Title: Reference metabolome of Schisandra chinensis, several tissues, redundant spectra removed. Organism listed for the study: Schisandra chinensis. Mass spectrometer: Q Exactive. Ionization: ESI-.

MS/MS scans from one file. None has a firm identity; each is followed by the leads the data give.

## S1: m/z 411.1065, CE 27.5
S (50-100%): 165.056 [C9H9O3-] 195.066 [C10H11O4-] 327.109 [C15H19O8- loss of CH5ClO2]
M (15-50%): 59.014 [C2H3O2-] 71.014 [C3H3O2-] 89.025 [C3H5O3-] 149.025 [C8H5O3-] 150.032 [C8H6O3-•] 161.045 [C6H9O5-] 162.032 [C9H6O3-•] 164.048 [C9H8O3-•] 177.056 [C10H9O3-] 179.056 [C6H11O6-] 357.120 [C16H21O9- loss of H3ClO] 411.106 [precursor]
W (0-15%): 98.071
Annotation?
Ion C16H24ClO10-, likely [M+Cl]- of C16H24O10; structure open. (p = 0.89).
Chance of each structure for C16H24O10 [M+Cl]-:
  34% Guaiacylglycerol 2-glucoside, COc1cc(C(O)C(CO)OC2OC(CO)C(O)C(O)C2O)ccc1O
  3% COc1cc(C(CO)C(O)OC2OC(CO)C(O)C(O)C2O)ccc1O
  63% not listed

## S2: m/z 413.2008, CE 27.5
S (50-100%): 96.960 [HO4S-] 413.200 [precursor]
W (0-15%): 59.014 71.014 79.957 89.025 101.024 251.166
Which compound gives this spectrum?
Ion C21H33O6S-, likely [M-H]- of C21H34O6S; structure open. (p = 0.85).
Chance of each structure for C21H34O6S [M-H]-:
  11% CC(O)C1(O)CCC2C3CC=C4CC(OS(=O)(=O)O)CCC4(C)C3CCC21C
  6% N-Palmitoyl Arginine, CC12CCC3C(CCC4CCCCC43C)C1CCC2=CC(O)(O)OS(=O)(=O)O
  83% not listed

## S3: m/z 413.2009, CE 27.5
S (50-100%): 96.960 [HO4S-] 413.201 [precursor]
M (15-50%): 59.014 [C2H3O2-] 71.014 [C3H3O2-]
W (0-15%): 73.029 79.958 85.030 [C4H5O2-] 89.025 [C3H5O3-] 101.024 [C4H5O3-] 113.025 [C5H5O3-] 119.035 [C4H7O4-] 161.045 [C6H9O5-] 251.165 [C15H23O3-]
Which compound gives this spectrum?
Ion C21H33O6S-, likely [M-H]- of C21H34O6S; structure open. Class: Steroids and steroid derivatives. (p = 0.80).
Chance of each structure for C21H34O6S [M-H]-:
  11% CC(O)C1(O)CCC2C3CC=C4CC(OS(=O)(=O)O)CCC4(C)C3CCC21C
  6% N-Palmitoyl Arginine, CC12CCC3C(CCC4CCCCC43C)C1CCC2=CC(O)(O)OS(=O)(=O)O
  83% not listed

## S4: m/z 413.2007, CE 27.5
S (50-100%): 96.960 [HO4S-] 413.201 [precursor]
W (0-15%): 59.014
What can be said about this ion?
Ion C21H33O6S-, likely [M-H]- of C21H34O6S; structure open. Class: Steroids and steroid derivatives. (p = 0.85).
Chance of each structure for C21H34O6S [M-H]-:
  11% CC(O)C1(O)CCC2C3CC=C4CC(OS(=O)(=O)O)CCC4(C)C3CCC21C
  6% N-Palmitoyl Arginine, CC12CCC3C(CCC4CCCCC43C)C1CCC2=CC(O)(O)OS(=O)(=O)O
  83% not listed

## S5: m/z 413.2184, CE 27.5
S (50-100%): 71.014 [C3H3O2-] 96.960 251.165 [C15H23O3-]
M (15-50%): 59.014 [C2H3O2-] 85.030 [C4H5O2-] 89.024 [C3H5O3-] 101.025 [C4H5O3-] 113.025 [C5H5O3-] 161.046 [C6H9O5-] 369.228 [C20H33O6- loss of CO2]
W (0-15%): 55.019 57.034 [C3H5O-] 73.029 [C3H5O2-] 79.957 83.014 [C4H3O2-] 87.009 95.014 [C5H3O2-] 99.009 [C4H3O3-] 119.035 [C4H7O4-] 159.030 233.155 [C15H21O2-] 252.169
What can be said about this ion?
Composition C21H33O8-; not identified further. Class: Prenol lipids. (p = 1.00)

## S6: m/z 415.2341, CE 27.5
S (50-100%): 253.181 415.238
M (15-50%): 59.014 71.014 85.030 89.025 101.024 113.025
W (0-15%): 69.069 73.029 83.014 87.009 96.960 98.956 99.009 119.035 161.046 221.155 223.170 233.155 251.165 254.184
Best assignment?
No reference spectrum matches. Tentative formulas, best first: C21H35O8-, score 0.82. If C21H35O8-: fragments: 253.181 C15H25O3-, 251.165 C15H23O3-, 233.155 C15H21O2-, 221.155 C14H21O2-, 161.046 C6H9O5-, 119.035 C4H7O4-, 113.025 C5H5O3-, 101.024 C4H5O3-, 89.025 C3H5O3-, 85.030 C4H5O2-, 83.014 C4H3O2-, 73.029 C3H5O2-, 71.014 C3H3O2-, 59.014 C2H3O2-. Precursor loses C6H10O5 to 253.181.

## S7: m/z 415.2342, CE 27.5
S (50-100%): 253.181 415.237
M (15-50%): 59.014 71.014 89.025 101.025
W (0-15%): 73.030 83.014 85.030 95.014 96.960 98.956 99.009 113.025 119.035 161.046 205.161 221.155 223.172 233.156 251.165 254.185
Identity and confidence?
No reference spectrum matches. Tentative formulas, best first: C21H35O8-, score 0.90. If C21H35O8-: fragment formulas: 253.181 C15H25O3-, 251.165 C15H23O3-, 233.156 C15H21O2-, 221.155 C14H21O2-, 161.046 C6H9O5-, 119.035 C4H7O4-, 113.025 C5H5O3-, 101.025 C4H5O3-, 89.025 C3H5O3-, 85.030 C4H5O2-, 83.014 C4H3O2-, 73.030 C3H5O2-, 71.014 C3H3O2-, 59.014 C2H3O2-. Precursor loses C6H10O5 to 253.181.

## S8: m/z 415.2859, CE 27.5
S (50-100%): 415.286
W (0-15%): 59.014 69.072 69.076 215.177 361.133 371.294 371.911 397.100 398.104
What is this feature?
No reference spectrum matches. No confident formula. Low-mass fragments fit 69.072 C5H9-, 59.014 C2H3O2-.

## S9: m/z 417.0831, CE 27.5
S (50-100%): 227.035 [C13H7O4-] 255.030 284.033 [C15H8O6-•] 417.083 [precursor]
M (15-50%): 285.040
W (0-15%): 183.046 228.038 256.036 286.044
Annotation?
Likely Juglanin, O=c1c(OC2OC(CO)C(O)C2O)c(-c2ccc(O)cc2)oc2cc(O)cc(O)c12 or a close isomer (C20H18O10, [M-H]-). (p = 0.85).
Chance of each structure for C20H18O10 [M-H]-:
  20% Juglanin, O=c1c(OC2OC(CO)C(O)C2O)c(-c2ccc(O)cc2)oc2cc(O)cc(O)c12
  14% Kaempferol-3-O-arabinoside, O=c1c(OC2OCC(O)C(O)C2O)c(-c2ccc(O)cc2)oc2cc(O)cc(O)c12
  66% not listed

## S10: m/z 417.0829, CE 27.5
S (50-100%): 227.035 [C13H7O4-] 255.030 284.033 [C15H8O6-•] 285.040 [C15H9O6-] 417.083 [precursor]
W (0-15%): 69.069 69.073 183.045 211.040 228.038 229.050 [C13H9O4-] 256.034 257.045 286.044
What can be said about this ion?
Likely Juglanin, O=c1c(OC2OC(CO)C(O)C2O)c(-c2ccc(O)cc2)oc2cc(O)cc(O)c12 or a close isomer (C20H18O10, [M-H]-). Class: Flavonoids. (p = 0.85).
Chance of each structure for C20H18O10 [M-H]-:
  20% Juglanin, O=c1c(OC2OC(CO)C(O)C2O)c(-c2ccc(O)cc2)oc2cc(O)cc(O)c12
  14% Kaempferol-3-O-arabinoside, O=c1c(OC2OCC(O)C(O)C2O)c(-c2ccc(O)cc2)oc2cc(O)cc(O)c12
  66% not listed

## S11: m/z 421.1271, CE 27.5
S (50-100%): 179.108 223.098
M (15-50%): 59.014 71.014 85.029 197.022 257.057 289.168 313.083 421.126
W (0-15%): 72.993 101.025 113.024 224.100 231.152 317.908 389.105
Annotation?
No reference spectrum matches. No confident formula. Low-mass fragments fit 113.024 C5H5O3-, 101.025 C4H5O3-, 85.029 C4H5O2-, 71.014 C3H3O2-, 59.014 C2H3O2-.

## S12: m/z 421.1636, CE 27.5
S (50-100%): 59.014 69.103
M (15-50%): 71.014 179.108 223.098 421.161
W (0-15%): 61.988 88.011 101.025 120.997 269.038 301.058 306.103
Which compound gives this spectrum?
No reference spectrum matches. No confident formula. Low-mass fragments fit 101.025 C4H5O3-, 71.014 C3H3O2-, 59.014 C2H3O2-.

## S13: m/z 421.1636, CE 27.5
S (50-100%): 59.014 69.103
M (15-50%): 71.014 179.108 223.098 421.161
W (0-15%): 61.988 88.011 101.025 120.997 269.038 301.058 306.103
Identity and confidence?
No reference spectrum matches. No confident formula. Low-mass fragments fit 101.025 C4H5O3-, 71.014 C3H3O2-, 59.014 C2H3O2-.

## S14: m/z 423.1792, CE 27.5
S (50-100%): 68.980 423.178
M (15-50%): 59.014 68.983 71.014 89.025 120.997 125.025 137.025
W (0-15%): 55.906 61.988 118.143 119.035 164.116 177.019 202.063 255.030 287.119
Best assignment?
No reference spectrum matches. No confident formula. Low-mass fragments fit 125.025 C6H5O3-, 119.035 C4H7O4-, 89.025 C3H5O3-, 71.014 C3H3O2-, 59.014 C2H3O2-. Often a marker: 89.025 (lactate); isomers are possible.

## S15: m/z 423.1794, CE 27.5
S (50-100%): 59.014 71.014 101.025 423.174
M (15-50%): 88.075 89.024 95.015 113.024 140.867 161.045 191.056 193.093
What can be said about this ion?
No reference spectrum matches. No confident formula. Low-mass fragments fit 101.025 C4H5O3-, 89.024 C3H5O3-, 71.014 C3H3O2-, 59.014 C2H3O2-. Often a marker: 89.024 (lactate); isomers are possible.
